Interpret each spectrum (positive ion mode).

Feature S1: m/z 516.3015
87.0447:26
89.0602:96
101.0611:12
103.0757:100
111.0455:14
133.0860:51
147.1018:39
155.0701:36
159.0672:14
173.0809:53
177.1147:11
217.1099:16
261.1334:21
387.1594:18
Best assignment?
Main product ions: 103.0757 C5H11O2+, 89.0602 C4H9O2+. [M+NH4]+ of C22H42O12; a weak lead is O=C(O)CCCCC(=O)OCCOCCOCCOCCOCCOCCOCCOCCO or something close to it. Class: Hydroxy acids and derivatives. (p = 0.51). Retention time: 178 s.
Structure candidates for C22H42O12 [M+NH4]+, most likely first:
  O=C(O)CCCCC(=O)OCCOCCOCCOCCOCCOCCOCCOCCO (0.26)
  other (0.74)

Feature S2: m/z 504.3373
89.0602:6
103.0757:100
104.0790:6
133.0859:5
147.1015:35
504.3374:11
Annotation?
[M+NH4]+ of C22H46O11; best candidate, uncertain: COCCOCCOCCOCCOCCOCCOCCOCCOCCOCCOC. Class: Organooxygen compounds. (p = 0.61). Retention time: 178 s.
Structure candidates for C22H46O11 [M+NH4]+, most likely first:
  COCCOCCOCCOCCOCCOCCOCCOCCOCCOCCOC (0.61)
  other (0.39)

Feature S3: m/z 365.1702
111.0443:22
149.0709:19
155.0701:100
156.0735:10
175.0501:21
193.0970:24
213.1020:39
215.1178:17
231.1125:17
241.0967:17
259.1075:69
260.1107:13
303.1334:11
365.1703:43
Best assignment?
Main product ions: 259.1075 C14H15N2O3+, 155.0701 C8H11O3+. Ion C18H25N2O6+, likely [M+H]+ of C18H24N2O6; structure open. (p = 0.89). Retention time: 178 s.

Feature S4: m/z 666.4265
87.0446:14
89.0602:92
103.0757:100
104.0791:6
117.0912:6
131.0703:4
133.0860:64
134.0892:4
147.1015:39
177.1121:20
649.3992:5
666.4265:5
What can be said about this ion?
Fragments: 147.1015 C7H15O3+, 103.0757 C5H11O2+, 89.0602 C4H9O2+. Likely COCCOCCOCCOCCOCCOCCOCCOCCOCCOCCOCCOCCOCCOCCO (C29H60O15, [M+NH4]+). Class: Organooxygen compounds. (p = 0.72). Retention time: 180 s.
Structure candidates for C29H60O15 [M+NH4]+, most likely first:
  COCCOCCOCCOCCOCCOCCOCCOCCOCCOCCOCCOCCOCCOCCO (0.72)
  other (0.28)

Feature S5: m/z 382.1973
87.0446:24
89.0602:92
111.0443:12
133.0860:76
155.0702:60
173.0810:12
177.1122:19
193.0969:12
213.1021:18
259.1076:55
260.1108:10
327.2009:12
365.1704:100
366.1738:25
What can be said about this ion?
Neutral losses: NH3 to 365.1704. Main product ions: 365.1704 C18H25N2O6+, 193.0969 C10H13N2O2+, 177.1122 C8H17O4+, 155.0702 C8H11O3+, 89.0602 C4H9O2+, 87.0446 C4H7O2+. Tentative composition C18H28N3O6+. (p = 0.75). Retention time: 181 s.

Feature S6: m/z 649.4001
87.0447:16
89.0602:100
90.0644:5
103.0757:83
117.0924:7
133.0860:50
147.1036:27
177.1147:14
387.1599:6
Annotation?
Fragment formulas: 117.0924 C6H13O2+, 103.0757 C5H11O2+, 89.0602 C4H9O2+, 87.0447 C4H7O2+. [M+H]+ of C29H60O15; a weak lead is COCCOCCOCCOCCOCCOCCOCCOCCOCCOCCOCCOCCOCCOCCO or something close to it. (p = 0.52). Retention time: 181 s.
Structure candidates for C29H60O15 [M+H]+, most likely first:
  COCCOCCOCCOCCOCCOCCOCCOCCOCCOCCOCCOCCOCCOCCO (0.40)
  other (0.60)

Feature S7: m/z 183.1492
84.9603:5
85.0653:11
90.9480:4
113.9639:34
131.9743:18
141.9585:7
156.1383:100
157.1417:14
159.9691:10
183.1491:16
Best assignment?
Neutral losses: HCN to 156.1383. Ion C10H19N2O+, likely [M+H]+ of C10H18N2O; structure open. This scan alone may not settle the call. (p = 0.85). Retention time: 182 s.

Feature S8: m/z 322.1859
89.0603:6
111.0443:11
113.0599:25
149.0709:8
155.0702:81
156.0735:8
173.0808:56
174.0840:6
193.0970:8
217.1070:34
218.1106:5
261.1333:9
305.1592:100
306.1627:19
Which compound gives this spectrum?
Neutral losses: NH3 to 305.1592. Assigned ions: 305.1592 C14H25O7+, 217.1070 C10H17O5+, 173.0808 C8H13O4+, 155.0702 C8H11O3+. [M+NH4]+ of C14H24O7; best candidate, uncertain: 1,4,7,10,13-pentaoxacyclononadecane-14,19-dione, O=C1CCCCC(=O)OCCOCCOCCOCCO1. (p = 0.52). Retention time: 182 s.
Structure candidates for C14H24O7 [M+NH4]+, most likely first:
  1,4,7,10,13-pentaoxacyclononadecane-14,19-dione, O=C1CCCCC(=O)OCCOCCOCCOCCO1 (0.52)
  other (0.48)

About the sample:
Sample origin: Homo sapiens
Acquired on: Q Exactive
Study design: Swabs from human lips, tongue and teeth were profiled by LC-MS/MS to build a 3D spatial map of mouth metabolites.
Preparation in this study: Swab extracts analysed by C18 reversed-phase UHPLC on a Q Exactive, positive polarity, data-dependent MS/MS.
Material: mouth swab
Method: C18 RP-UHPLC, Q Exactive, positive mode
Title: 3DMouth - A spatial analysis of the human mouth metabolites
